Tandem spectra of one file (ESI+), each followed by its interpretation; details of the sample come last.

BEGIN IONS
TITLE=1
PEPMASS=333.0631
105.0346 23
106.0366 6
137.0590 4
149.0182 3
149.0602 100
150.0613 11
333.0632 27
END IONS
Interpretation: Likely Sulfadimethoxine, COc1cc(NS(=O)(=O)c2ccc(N)cc2)nc(OC)n1 (C12H14N4O4S, [M+Na]+). This ion alone may not settle the call. RT 262 s.
Peak assignments: 333.0632 precursor; 149.0602 C9H9O2+ (C3H5N4NaO2S lost); 105.0346 C7H5O+

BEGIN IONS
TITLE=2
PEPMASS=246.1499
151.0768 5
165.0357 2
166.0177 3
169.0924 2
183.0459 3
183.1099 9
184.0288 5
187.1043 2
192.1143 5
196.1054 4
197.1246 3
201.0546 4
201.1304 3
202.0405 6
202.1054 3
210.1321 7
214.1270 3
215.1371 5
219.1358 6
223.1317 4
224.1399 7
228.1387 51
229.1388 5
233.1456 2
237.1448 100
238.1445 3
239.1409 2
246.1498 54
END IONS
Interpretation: Ion formula probably C15H20NO2+. A better scan would help confirm this. RT 231 s.

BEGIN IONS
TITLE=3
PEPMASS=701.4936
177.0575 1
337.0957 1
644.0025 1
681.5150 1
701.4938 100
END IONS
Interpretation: [M+Na]+ of C36H66N6O6; best candidate, uncertain: O=C1CCCCC(=O)NCCCCCCNC(=O)CCCCC(=O)NCCCCCCNC(=O)CCCCC(=O)NCCCCCCN1. This ion alone may not settle the call. RT 258 s.
Peak assignments: 701.4938 precursor; 177.0575 C13H7N+•

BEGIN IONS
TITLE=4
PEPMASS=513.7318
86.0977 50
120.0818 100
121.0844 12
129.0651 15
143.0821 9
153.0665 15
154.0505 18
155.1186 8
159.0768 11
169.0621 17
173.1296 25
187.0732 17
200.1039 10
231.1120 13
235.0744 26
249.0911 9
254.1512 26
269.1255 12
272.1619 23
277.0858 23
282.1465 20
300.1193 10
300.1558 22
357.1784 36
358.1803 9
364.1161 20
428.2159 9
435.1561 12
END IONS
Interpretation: Fragments with one fitting formula: 173.1296 C8H17N2O2+, 159.0768 C6H11N2O3+, 155.1186 C8H15N2O+, 143.0821 C6H11N2O2+, 120.0818 C8H10N+, 86.0977 C5H12N+. Often a marker: 120.0818 (phenylalanine immonium), 86.0977 (leucine or isoleucine immonium); isomers are possible. Formula: undetermined. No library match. RT 234 s.

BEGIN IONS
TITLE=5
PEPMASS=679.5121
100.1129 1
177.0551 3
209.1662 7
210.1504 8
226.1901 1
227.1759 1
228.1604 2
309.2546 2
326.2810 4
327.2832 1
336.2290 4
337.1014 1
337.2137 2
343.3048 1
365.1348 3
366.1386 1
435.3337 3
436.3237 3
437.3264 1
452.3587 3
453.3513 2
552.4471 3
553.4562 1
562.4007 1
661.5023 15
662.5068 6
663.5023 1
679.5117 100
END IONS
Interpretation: [M+H]+ of C36H66N6O6; best candidate, uncertain: O=C1CCCCC(=O)NCCCCCCNC(=O)CCCCC(=O)NCCCCCCNC(=O)CCCCC(=O)NCCCCCCN1. RT 257 s.
Chance of each structure for C36H66N6O6 [M+H]+: O=C1CCCCC(=O)NCCCCCCNC(=O)CCCCC(=O)NCCCCCCNC(=O)CCCCC(=O)NCCCCCCN1 (0.59); something else (0.41)
Peak assignments: 679.5117 precursor; 661.5023 C36H65N6O5+ (H2O lost); 562.4007 C30H52N5O5+ (C6H15NO lost); 435.3337 C24H43N4O3+; 336.2290 C18H30N3O3+; 326.2810 C18H36N3O2+; 309.2546 C18H33N2O2+; 228.1604 C12H22NO3+; 227.1759 C12H23N2O2+; 210.1504 C12H20NO2+; 209.1662 C12H21N2O+; 177.0551 C10H9O3+; 100.1129 C6H14N+

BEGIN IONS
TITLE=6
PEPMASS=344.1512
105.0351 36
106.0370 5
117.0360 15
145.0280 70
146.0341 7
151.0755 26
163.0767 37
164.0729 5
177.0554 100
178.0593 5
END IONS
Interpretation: Ion formula probably C19H22NO5+. A better scan would help confirm this. RT 260 s.
Peak assignments: 177.0554 C10H9O3+ (C9H13NO2 lost); 163.0767 C10H11O2+ (C9H11NO3 lost); 151.0755 C9H11O2+ (C10H11NO3 lost)

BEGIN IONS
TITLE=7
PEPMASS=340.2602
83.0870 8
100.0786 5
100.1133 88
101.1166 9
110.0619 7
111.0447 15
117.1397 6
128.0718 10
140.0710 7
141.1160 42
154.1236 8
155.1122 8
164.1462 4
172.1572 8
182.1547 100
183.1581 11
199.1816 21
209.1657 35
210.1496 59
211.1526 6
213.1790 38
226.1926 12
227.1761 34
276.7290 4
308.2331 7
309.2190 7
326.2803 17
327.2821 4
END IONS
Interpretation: Ion formula probably C18H34N3O3+. RT 257 s.
Chance of each structure for C18H33N3O3 [M+H]+: O=C1CCCCCNC(=O)CCCCC(=O)NCCCCCCN1 (in silico) (0.23); something else (0.77)
Peak assignments: 309.2190 C17H29N2O3+ (CH5N lost); 227.1761 C12H23N2O2+ (C6H11NO lost); 226.1926 C12H24N3O+ (C6H10O2 lost); 210.1496 C12H20NO2+ (C6H14N2O lost); 209.1657 C12H21N2O+ (C6H13NO2 lost); 199.1816 C11H23N2O+ (C7H11NO2 lost); 182.1547 C11H20NO+ (C7H14N2O2 lost); 154.1236 C9H16NO+ (C9H18N2O2 lost); 140.0710 C7H10NO2+; 128.0718 C6H10NO2+; 117.1397 C6H17N2+; 111.0447 C6H7O2+; 100.1133 C6H14N+

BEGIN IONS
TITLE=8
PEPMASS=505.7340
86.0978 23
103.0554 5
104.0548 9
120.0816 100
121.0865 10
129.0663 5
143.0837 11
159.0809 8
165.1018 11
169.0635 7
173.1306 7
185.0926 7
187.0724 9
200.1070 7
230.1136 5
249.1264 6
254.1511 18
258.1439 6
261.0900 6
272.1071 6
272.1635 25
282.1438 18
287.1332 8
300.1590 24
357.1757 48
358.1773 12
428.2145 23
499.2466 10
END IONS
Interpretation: Fragments with one fitting formula: 129.0663 C5H9N2O2+, 120.0816 C8H10N+, 103.0554 C8H7+. Often a marker: 120.0816 (phenylalanine immonium); isomers are possible. Formula: undetermined. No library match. RT 254 s.

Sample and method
Source given for the study: food metagenome
Instrument: maXis
Sample metadata: extract: ethanol-water; material: food; method: C18 reverse phase, positive ESI, maXis Impact HD
Title: GFOP - Food - Plate1-26;28
Tags: Food, Global FoodOmics, GFOP, Beverage
